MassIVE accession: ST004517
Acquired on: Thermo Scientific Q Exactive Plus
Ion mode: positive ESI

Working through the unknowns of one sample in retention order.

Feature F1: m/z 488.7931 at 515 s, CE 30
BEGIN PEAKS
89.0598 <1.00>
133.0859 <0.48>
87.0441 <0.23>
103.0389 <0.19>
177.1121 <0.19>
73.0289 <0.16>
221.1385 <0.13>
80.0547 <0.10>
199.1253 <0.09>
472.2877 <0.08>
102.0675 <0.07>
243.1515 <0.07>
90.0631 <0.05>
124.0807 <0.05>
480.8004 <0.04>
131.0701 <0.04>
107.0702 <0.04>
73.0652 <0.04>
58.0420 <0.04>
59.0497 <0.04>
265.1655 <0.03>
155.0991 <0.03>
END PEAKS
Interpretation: Low-mass fragments fit 103.0389 C4H7O3+, 89.0598 C4H9O2+, 87.0441 C4H7O2+, 73.0289 C3H5O2+. Possible markers: 89.0598 (polyethylene glycol unit). The spectrum may be mixed.

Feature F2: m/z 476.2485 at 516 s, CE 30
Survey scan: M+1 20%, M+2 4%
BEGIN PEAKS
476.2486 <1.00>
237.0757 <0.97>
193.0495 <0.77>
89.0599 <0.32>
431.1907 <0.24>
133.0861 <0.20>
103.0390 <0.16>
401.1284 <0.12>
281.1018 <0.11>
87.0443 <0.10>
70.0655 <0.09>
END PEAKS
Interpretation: Neutral losses: C2H7N to 431.1907. Ion C22H38NO10+, likely [M+NH4]+ of C22H34O10; structure open. (p = 0.74)

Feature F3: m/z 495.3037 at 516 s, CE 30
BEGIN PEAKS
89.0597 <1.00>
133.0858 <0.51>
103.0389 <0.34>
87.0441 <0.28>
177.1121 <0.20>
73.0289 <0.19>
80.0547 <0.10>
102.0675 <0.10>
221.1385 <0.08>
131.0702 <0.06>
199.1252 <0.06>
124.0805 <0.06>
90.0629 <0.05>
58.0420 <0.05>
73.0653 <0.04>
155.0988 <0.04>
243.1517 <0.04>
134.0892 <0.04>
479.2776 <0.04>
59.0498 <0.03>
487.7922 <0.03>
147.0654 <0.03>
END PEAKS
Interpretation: Low-mass fragments fit 131.0702 C6H11O3+, 103.0389 C4H7O3+, 89.0597 C4H9O2+, 87.0441 C4H7O2+, 73.0289 C3H5O2+. Possible markers: 89.0597 (polyethylene glycol unit). The spectrum may be mixed.

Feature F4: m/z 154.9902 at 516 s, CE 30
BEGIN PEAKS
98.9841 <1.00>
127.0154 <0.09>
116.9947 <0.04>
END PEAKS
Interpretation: Likely inorganic or metal-containing ion. (p = 0.80) The spectrum may be mixed.

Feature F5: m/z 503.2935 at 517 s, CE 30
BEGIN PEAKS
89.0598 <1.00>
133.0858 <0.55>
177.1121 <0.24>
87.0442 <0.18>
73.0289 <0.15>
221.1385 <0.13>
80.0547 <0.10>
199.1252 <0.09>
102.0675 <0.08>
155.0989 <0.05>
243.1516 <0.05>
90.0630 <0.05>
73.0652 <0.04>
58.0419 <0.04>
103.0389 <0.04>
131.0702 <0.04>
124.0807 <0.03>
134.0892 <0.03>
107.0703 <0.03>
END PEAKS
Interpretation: Low-mass fragments fit 89.0598 C4H9O2+, 87.0442 C4H7O2+, 73.0289 C3H5O2+. Possible markers: 89.0598 (polyethylene glycol unit). The spectrum may be mixed.

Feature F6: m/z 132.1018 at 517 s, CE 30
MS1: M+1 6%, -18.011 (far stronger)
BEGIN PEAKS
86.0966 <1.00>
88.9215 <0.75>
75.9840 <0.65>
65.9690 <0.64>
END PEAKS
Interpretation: Neutral losses: CH2O2 to 86.0966. Ion C6H14NO2+, likely [M+H]+ of C6H13NO2; structure open. Much of the strong signal is not assigned to this ion.

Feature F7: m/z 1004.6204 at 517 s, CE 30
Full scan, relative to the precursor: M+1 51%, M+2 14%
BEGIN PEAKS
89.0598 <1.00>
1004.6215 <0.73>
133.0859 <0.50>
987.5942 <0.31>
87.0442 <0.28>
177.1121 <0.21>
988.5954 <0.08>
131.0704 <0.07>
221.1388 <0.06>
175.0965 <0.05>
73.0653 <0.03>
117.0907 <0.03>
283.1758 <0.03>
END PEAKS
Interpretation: Neutral losses: NH3 to 987.5942. Likely OCCOCCOCCOCCOCCOCCOCCOCCOCCOCCOCCOCCOCCOCCOCCOCCOCCOCCOCCOCCOCCOCCO (C44H90O23, [M+NH4]+). Class: Organooxygen compounds. (p = 0.73).
Chance of each structure for C44H90O23 [M+NH4]+: OCCOCCOCCOCCOCCOCCOCCOCCOCCOCCOCCOCCOCCOCCOCCOCCOCCOCCOCCOCCOCCOCCO: 0.73; something else: 0.27

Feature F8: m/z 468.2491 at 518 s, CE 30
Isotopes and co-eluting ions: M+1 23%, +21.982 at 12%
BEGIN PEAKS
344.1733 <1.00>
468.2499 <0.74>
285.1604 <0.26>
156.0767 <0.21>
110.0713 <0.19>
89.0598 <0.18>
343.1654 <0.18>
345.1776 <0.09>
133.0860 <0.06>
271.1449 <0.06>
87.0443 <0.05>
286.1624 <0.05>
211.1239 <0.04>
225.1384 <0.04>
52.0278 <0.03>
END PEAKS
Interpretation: Best ion formula, uncertain: C26H34N3O5+. The call may need more than this one scan. (p = 0.73)

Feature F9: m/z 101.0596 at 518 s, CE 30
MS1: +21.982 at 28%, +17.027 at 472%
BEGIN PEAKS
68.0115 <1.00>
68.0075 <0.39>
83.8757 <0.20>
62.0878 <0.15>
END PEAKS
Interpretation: Best ion formula, uncertain: C5H9O2+. Much of the strong signal is not assigned to this ion.

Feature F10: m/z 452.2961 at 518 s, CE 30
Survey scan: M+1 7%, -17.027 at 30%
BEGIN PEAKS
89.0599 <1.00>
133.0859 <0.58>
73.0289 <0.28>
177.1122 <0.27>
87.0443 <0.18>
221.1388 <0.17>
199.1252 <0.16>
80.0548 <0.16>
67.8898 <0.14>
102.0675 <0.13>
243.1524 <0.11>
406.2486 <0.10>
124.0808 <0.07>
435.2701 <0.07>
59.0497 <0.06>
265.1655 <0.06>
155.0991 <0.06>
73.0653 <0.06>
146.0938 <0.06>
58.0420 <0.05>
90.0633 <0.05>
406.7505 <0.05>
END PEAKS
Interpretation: Low-mass fragments fit 89.0599 C4H9O2+, 87.0443 C4H7O2+, 73.0653 C4H9O+, 73.0289 C3H5O2+, 59.0497 C3H7O+. Possible markers: 89.0599 (polyethylene glycol unit). Candidate ion formulas, none certain: C20H42N3O8+ 0.63. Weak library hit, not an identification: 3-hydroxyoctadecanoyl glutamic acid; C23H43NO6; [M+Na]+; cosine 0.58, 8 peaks.

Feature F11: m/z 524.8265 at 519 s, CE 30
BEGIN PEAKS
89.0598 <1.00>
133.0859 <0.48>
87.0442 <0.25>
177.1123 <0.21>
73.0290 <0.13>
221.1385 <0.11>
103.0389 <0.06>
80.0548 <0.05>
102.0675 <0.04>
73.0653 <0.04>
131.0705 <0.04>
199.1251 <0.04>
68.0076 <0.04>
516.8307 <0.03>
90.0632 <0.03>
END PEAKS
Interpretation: Likely multiply charged ion. Another ion of the same compound would help confirm this. (p = 0.90) The spectrum may be mixed.

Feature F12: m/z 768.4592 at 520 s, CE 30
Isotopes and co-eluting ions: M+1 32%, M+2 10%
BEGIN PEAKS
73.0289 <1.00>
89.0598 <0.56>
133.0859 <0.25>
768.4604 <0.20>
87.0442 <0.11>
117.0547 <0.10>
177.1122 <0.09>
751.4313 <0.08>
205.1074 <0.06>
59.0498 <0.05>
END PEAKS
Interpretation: Ion C33H70NO18+, likely [M+NH4]+ of C33H66O18; structure open. (p = 0.77).
Chance of each structure for C33H66O18 [M+NH4]+: O=C(O)CCOCCOCCOCCOCCOCCOCCOCCOCCOCCOCCOCCOCCOCCOCCOCCO: 0.20; COC(=O)COCCOCCOCCOCCOCCOCCOCCOCCOCCOCCOCCOCCOCCOCCOCCO: 0.11; O=COCCOCCOCCOCCOCCOCCOCCOCCOCCOCCOCCOCCOCCOCCOCCOCCO (in silico): 0.09; something else: 0.60

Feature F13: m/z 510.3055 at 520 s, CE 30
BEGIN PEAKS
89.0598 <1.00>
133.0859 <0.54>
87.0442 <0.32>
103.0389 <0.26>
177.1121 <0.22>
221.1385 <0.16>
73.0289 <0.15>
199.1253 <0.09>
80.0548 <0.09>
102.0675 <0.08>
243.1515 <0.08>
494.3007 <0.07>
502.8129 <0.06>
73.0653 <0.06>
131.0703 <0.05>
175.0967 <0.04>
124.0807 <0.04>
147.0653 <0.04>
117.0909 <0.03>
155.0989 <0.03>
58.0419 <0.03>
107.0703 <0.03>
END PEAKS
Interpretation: Low-mass fragments fit 131.0703 C6H11O3+, 103.0389 C4H7O3+, 89.0598 C4H9O2+, 87.0442 C4H7O2+, 73.0653 C4H9O+, 73.0289 C3H5O2+. Possible markers: 89.0598 (polyethylene glycol unit). Candidate ion formulas, none certain: C27H44NO8+ 0.55. The spectrum may be mixed.

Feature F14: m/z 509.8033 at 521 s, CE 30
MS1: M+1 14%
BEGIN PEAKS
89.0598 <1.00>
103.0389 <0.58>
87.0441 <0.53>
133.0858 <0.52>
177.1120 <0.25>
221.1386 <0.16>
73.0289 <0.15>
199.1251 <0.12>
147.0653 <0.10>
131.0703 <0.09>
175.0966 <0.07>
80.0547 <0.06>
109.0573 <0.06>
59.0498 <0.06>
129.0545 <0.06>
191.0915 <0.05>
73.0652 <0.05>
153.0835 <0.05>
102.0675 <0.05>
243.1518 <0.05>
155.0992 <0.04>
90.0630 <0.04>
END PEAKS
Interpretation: Low-mass fragments fit 147.0653 C6H11O4+, 131.0703 C6H11O3+, 129.0545 C6H9O3+, 103.0389 C4H7O3+, 89.0598 C4H9O2+, 87.0441 C4H7O2+, 73.0289 C3H5O2+, 59.0498 C3H7O+. Possible markers: 89.0598 (polyethylene glycol unit).

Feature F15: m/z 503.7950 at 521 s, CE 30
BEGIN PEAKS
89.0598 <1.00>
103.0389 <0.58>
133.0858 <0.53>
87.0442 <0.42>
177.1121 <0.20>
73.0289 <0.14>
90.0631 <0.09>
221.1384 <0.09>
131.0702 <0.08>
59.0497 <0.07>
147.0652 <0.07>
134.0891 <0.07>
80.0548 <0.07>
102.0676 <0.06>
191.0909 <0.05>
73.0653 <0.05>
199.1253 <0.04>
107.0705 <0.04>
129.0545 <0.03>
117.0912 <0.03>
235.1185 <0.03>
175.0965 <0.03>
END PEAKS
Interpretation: Low-mass fragments fit 131.0702 C6H11O3+, 103.0389 C4H7O3+, 89.0598 C4H9O2+, 87.0442 C4H7O2+, 73.0289 C3H5O2+, 59.0497 C3H7O+. Possible markers: 89.0598 (polyethylene glycol unit). The spectrum may be mixed.

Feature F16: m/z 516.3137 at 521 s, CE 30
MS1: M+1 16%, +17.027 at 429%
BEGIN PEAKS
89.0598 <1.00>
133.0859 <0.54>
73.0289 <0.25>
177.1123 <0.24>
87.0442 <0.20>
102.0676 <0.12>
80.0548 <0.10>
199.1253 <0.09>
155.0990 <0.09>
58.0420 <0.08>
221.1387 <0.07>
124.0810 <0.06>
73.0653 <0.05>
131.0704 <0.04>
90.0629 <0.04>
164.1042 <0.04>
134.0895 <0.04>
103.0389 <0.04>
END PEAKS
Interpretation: Likely multiply charged ion. Another ion of the same compound would help confirm this. (p = 0.90)

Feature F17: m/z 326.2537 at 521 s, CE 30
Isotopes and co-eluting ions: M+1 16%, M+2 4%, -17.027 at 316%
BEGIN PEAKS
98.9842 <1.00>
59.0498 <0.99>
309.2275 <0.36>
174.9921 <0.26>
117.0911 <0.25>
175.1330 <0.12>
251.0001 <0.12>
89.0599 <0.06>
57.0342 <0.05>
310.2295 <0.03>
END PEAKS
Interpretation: Neutral losses: NH3 to 309.2275. Composition C15H36NO6+; not identified further. Class: Organooxygen compounds. (p = 0.97)

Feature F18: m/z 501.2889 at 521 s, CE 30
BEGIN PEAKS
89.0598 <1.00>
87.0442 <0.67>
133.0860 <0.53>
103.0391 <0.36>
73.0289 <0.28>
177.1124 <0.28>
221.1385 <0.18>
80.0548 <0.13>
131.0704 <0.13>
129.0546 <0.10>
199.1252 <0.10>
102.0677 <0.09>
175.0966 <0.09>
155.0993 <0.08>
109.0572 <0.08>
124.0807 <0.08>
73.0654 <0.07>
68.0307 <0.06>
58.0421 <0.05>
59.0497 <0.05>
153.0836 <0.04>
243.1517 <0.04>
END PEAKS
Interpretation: Low-mass fragments fit 131.0704 C6H11O3+, 129.0546 C6H9O3+, 103.0391 C4H7O3+, 89.0598 C4H9O2+, 87.0442 C4H7O2+, 73.0654 C4H9O+, 73.0289 C3H5O2+. Possible markers: 89.0598 (polyethylene glycol unit). The spectrum may be mixed.

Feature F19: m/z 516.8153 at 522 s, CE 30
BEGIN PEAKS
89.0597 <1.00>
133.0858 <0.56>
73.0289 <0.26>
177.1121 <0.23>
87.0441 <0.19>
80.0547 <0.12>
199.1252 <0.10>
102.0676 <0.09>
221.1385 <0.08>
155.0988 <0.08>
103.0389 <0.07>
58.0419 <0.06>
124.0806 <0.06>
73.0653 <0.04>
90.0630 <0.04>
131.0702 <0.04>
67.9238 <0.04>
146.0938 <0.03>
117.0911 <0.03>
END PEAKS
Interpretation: Low-mass fragments fit 103.0389 C4H7O3+, 89.0597 C4H9O2+, 87.0441 C4H7O2+, 73.0289 C3H5O2+. Possible markers: 89.0597 (polyethylene glycol unit). The spectrum may be mixed.

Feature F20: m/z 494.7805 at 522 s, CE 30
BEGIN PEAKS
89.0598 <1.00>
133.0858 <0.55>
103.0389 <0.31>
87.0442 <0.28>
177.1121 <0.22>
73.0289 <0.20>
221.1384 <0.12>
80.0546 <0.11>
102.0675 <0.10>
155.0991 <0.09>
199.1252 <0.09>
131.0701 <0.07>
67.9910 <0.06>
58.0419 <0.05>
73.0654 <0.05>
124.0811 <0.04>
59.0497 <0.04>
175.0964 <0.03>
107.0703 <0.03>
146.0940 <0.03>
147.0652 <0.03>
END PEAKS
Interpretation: Low-mass fragments fit 131.0701 C6H11O3+, 103.0389 C4H7O3+, 89.0598 C4H9O2+, 87.0442 C4H7O2+, 73.0289 C3H5O2+. Possible markers: 89.0598 (polyethylene glycol unit). The spectrum may be mixed.

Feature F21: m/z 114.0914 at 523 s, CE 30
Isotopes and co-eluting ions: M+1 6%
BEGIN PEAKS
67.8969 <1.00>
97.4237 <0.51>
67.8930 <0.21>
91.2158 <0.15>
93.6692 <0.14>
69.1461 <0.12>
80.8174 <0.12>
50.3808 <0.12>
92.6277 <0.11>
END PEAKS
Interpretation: Best ion formula, uncertain: C6H12NO+. Much of the strong signal is not assigned to this ion.

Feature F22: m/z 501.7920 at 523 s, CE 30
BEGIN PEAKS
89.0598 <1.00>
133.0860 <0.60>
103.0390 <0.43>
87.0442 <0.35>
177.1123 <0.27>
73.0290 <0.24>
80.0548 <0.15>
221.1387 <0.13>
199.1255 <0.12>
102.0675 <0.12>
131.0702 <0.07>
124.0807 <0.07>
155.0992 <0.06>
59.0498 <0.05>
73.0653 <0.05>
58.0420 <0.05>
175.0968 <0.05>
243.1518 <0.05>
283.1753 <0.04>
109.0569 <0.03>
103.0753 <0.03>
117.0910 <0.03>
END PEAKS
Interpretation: Low-mass fragments fit 131.0702 C6H11O3+, 103.0390 C4H7O3+, 89.0598 C4H9O2+, 87.0442 C4H7O2+, 73.0653 C4H9O+, 73.0290 C3H5O2+, 59.0498 C3H7O+. Possible markers: 89.0598 (polyethylene glycol unit). The spectrum may be mixed.
